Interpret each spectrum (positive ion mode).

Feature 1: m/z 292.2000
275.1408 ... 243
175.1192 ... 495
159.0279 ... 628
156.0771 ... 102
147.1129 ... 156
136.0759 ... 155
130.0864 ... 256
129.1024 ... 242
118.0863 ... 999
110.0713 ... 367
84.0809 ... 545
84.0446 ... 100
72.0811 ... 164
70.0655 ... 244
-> Ion formula probably C14H27N3NaO2+. This ion alone may not settle the call. tR 18 s.
Assigned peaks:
  m/z 70.0655 C4H8N+
  m/z 72.0811 C4H10N+
  m/z 84.0446 C4H6NO+
  m/z 84.0809 C5H10N+
  m/z 110.0713 C5H8N3+ (C9H19NaO2 lost)
  m/z 118.0863 C5H12NO2+ (C9H15N2Na lost)
  m/z 130.0864 C6H12NO2+ (C8H15N2Na lost)
  m/z 136.0759 C8H10NO+ (C6H17N2NaO lost)
  m/z 147.1129 C6H15N2O2+ (C8H12NNa lost)
  m/z 156.0771 C6H10N3O2+ (C8H17Na lost)

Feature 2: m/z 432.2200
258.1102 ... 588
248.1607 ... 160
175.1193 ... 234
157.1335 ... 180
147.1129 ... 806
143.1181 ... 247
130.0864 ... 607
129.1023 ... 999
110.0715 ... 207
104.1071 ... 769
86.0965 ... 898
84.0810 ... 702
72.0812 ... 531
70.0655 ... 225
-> By mass alone: 147.1129 C6H15N2O2+, 143.1181 C7H15N2O+, 130.0864 C6H12NO2+, 110.0715 C5H8N3+, 104.1071 C5H14NO+, 86.0965 C5H12N+, 84.0810 C5H10N+, 72.0812 C4H10N+, 70.0655 C4H8N+. Often a marker: 110.0715 (histidine immonium), 104.1071 (choline), 84.0810 (lysine or pipecolate immonium); isomers are possible. tR 18 s.

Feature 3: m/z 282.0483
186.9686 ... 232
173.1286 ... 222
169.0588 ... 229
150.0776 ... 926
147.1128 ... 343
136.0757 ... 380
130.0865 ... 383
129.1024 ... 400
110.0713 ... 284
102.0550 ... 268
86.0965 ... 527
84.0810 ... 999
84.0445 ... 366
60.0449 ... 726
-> By mass alone: 150.0776 C6H8N5+, 130.0865 C6H12NO2+, 110.0713 C5H8N3+, 102.0550 C4H8NO2+, 84.0445 C4H6NO+, 60.0449 C2H6NO+. Often a marker: 110.0713 (histidine immonium), 84.0445 (glutamate or glutamine fragment); isomers are possible. tR 18 s.

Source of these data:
Organism: Mus musculus
Acquired on: Q Exactive
Study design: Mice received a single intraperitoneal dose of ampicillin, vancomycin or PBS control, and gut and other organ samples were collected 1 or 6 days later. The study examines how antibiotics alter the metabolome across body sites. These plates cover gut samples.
Extract: methanol-water (1:1)
Method: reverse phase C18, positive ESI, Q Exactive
Project: ABX 3D Mouse Plates 1-16
